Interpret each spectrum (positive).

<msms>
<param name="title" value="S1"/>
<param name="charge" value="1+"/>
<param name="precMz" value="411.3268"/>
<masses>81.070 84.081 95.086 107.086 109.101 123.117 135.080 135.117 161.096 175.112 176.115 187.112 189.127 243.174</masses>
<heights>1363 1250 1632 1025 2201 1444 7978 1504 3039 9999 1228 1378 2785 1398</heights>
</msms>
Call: Low-mass fragments fit 135.117 C10H15+, 123.117 C9H15+, 109.101 C8H13+, 107.086 C8H11+, 95.086 C7H11+, 84.081 C5H10N+, 81.070 C6H9+. Observed at 5.0 min.

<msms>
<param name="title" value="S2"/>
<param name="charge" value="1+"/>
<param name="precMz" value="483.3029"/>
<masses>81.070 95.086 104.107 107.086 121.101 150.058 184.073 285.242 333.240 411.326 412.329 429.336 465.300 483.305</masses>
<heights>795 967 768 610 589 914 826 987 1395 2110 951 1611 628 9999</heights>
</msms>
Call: Low-mass fragments fit 121.101 C9H13+, 107.086 C8H11+, 104.107 C5H14NO+, 95.086 C7H11+, 81.070 C6H9+. Possible markers: 104.107 (choline). Observed at 5.1 min.

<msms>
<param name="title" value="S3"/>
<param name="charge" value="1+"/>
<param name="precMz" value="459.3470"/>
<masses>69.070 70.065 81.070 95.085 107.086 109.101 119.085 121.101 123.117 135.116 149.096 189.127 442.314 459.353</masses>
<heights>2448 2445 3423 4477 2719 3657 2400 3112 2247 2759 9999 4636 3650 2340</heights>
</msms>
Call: Low-mass fragments fit 149.096 C10H13O+, 135.116 C10H15+, 121.101 C9H13+, 109.101 C8H13+, 107.086 C8H11+, 95.085 C7H11+, 81.070 C6H9+, 69.070 C5H9+. Observed at 5.1 min.

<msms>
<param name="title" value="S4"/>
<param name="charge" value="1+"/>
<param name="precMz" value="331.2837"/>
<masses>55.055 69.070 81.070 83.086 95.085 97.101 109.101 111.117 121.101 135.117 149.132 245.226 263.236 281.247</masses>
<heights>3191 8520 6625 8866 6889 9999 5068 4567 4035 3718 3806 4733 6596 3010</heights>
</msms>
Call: Peaks explained: 97.101 C7H13+, 95.085 C7H11+, 83.086 C6H11+, 69.070 C5H9+. Tentatively methyl 10,18-dihydroxyoctadecanoate, COC(=O)CCCCCCCCC(O)CCCCCCCCO or a related isomer (C19H38O4, [M+H]+). Likely class: Fatty Acyls. Observed at 5.1 min.
Ranked candidates for C19H38O4 [M+H]+: 0.18 methyl 9,18-dihydroxyoctadecanoate, COC(=O)CCCCCCCC(O)CCCCCCCCCO | 0.16 methyl 10,18-dihydroxyoctadecanoate, COC(=O)CCCCCCCCC(O)CCCCCCCCO | 0.04 methyl 9,10-dihydroxyoctadecanoate, CCCCCCCCC(O)C(O)CCCCCCCC(=O)OC | 0.62 none of these

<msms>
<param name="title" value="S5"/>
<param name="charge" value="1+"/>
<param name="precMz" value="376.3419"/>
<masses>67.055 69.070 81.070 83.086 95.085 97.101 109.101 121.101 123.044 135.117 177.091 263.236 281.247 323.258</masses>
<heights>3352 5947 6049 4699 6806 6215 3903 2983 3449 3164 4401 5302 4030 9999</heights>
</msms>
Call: Peaks explained: 97.101 C7H13+, 95.085 C7H11+, 81.070 C6H9+. C21H46NO4+; most likely C21H42O4 as [M+NH4]+. No structure assigned. Observed at 5.1 min.

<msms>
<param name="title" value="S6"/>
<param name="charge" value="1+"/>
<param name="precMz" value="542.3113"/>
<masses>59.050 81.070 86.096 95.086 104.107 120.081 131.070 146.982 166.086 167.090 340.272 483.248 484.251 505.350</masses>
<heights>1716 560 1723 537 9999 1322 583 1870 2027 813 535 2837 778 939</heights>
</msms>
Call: Low-mass fragments fit 104.107 C5H14NO+, 95.086 C7H11+, 86.096 C5H12N+, 81.070 C6H9+, 59.050 C3H7O+. Possible markers: 104.107 (choline), 86.096 (leucine or isoleucine immonium). Observed at 5.1 min.

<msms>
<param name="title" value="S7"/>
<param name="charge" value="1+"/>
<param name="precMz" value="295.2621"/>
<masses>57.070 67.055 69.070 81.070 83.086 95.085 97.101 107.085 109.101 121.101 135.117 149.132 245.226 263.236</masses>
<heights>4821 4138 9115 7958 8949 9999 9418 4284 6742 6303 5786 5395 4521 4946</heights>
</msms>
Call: Precursor loses CH4O to 263.236. Peaks explained: 97.101 C7H13+, 95.085 C7H11+. Tentatively the lipid FA 18:1;O methyl ester (C19H36O3, [M+H-H2O]+). Observed at 5.1 min.

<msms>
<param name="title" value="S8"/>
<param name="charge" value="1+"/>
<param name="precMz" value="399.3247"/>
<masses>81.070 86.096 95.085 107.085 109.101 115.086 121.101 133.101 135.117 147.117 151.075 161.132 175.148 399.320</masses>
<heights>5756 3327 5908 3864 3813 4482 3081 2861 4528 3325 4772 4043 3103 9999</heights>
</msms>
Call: Low-mass fragments fit 161.132 C12H17+, 135.117 C10H15+, 115.086 C5H11N2O+, 109.101 C8H13+, 107.085 C8H11+, 95.085 C7H11+, 86.096 C5H12N+, 81.070 C6H9+. Possible markers: 86.096 (leucine or isoleucine immonium). Observed at 5.1 min.

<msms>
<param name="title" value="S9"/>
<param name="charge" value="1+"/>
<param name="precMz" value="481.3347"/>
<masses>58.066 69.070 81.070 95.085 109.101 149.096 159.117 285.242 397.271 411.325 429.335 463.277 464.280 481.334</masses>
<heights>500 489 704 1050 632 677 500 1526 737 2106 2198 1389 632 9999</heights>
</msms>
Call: Ion formula probably C23H46N4NaO5+. Another ion of the same compound would help confirm this. Observed at 5.1 min.

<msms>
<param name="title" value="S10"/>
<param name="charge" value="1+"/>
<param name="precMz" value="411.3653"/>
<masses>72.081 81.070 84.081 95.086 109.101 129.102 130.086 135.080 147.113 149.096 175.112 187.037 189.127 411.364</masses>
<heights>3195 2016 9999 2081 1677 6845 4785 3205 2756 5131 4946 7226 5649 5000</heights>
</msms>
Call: Low-mass fragments fit 149.096 C10H13O+, 147.113 C6H15N2O2+, 109.101 C8H13+, 95.086 C7H11+, 84.081 C5H10N+, 81.070 C6H9+, 72.081 C4H10N+. Possible markers: 84.081 (lysine or pipecolate immonium). Observed at 5.1 min.

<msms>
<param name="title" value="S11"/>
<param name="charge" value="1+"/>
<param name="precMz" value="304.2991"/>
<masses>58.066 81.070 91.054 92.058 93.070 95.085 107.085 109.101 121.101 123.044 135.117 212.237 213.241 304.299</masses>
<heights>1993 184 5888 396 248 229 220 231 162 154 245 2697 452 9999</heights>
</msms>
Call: Fragment formulas: 212.237 C14H30N+, 91.054 C7H7+. [M]+ of C21H38N; probably Benzododecinium, CCCCCCCCCCCC[N+](C)(C)Cc1ccccc1 or a near isomer. Likely class: Benzene and substituted derivatives. Observed at 5.1 min.
Ranked candidates for C21H38N [M]+: 0.81 Benzododecinium, CCCCCCCCCCCC[N+](C)(C)Cc1ccccc1 | 0.19 none of these

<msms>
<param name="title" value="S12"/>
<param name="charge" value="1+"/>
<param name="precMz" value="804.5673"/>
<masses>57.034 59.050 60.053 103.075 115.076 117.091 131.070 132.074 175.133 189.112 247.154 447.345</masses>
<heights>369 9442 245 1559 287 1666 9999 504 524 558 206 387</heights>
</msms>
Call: Main product ions: 131.070 C6H11O3+, 117.091 C6H13O2+, 103.075 C5H11O2+, 59.050 C3H7O+. Ion formula probably C39H82NO15+. Observed at 5.1 min.
Ranked candidates for C39H78O15 [M+NH4]+: 0.11 CC(O)COC(C)COC(C)COC(C)COC(C)COC(C)COC(C)COC(C)COC(C)COC(C)COC(C)COC(C)COC(C)C(=O)O (in silico) | 0.06 CC(O)COC(C)COC(C)COC(C)COC(C)COC(C)COC(C)COC(C)COC(C)COC(C)COC(C)COC(C)COCCC(=O)O | 0.83 none of these

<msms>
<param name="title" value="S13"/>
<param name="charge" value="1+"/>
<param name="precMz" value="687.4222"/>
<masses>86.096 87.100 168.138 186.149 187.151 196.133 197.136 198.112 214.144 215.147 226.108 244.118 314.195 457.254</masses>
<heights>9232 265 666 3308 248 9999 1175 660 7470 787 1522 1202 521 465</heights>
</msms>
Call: Low-mass fragments fit 168.138 C10H18NO+, 86.096 C5H12N+. Observed at 5.1 min.

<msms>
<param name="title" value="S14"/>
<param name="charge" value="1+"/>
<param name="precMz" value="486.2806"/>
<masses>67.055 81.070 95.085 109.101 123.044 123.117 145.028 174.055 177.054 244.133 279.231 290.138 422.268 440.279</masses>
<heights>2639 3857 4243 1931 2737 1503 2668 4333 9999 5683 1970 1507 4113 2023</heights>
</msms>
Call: Low-mass fragments fit 123.117 C9H15+, 109.101 C8H13+, 95.085 C7H11+, 81.070 C6H9+, 67.055 C5H7+. Candidate ion formulas, none certain: C21H45NO9P+ (96% of fragment height). Observed at 5.1 min.

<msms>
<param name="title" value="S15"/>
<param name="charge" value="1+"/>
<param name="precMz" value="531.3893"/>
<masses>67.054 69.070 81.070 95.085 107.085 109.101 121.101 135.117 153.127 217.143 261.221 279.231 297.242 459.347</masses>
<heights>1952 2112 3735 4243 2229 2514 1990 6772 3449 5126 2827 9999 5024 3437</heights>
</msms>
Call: Assigned ions: 297.242 C18H33O3+, 279.231 C18H31O2+, 217.143 C11H21O4+, 135.117 C10H15+. C29H55O8+; most likely C29H54O8 as [M+H]+. No structure assigned. Observed at 5.1 min.

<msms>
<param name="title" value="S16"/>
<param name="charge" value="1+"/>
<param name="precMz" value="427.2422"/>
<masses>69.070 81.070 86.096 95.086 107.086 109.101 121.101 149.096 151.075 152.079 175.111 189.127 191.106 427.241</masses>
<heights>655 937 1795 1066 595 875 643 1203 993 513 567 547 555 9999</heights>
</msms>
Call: Low-mass fragments fit 149.096 C10H13O+, 121.101 C9H13+, 109.101 C8H13+, 107.086 C8H11+, 95.086 C7H11+, 86.096 C5H12N+, 81.070 C6H9+, 69.070 C5H9+. Possible markers: 86.096 (leucine or isoleucine immonium). Candidate ion formulas, none certain: C21H35N2O7+ (100% of fragment height). Observed at 5.1 min.

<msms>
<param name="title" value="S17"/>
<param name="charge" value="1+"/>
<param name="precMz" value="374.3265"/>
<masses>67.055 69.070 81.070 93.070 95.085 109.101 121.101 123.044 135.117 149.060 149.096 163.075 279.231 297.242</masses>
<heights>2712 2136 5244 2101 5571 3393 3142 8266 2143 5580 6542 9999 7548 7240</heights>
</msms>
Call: Fragments: 279.231 C18H31O2+, 123.044 C7H7O2+. C21H44NO4+; most likely C21H40O4 as [M+NH4]+. No structure assigned. Observed at 5.2 min.

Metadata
Sample origin: Mus musculus
Mass spectrometer: Q Exactive
Method: C18 UHPLC, Q Exactive, positive mode
Material: feces
Strain: C57BL/6N
Data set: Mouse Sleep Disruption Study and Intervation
Keywords: Sleep Disruption
Accession: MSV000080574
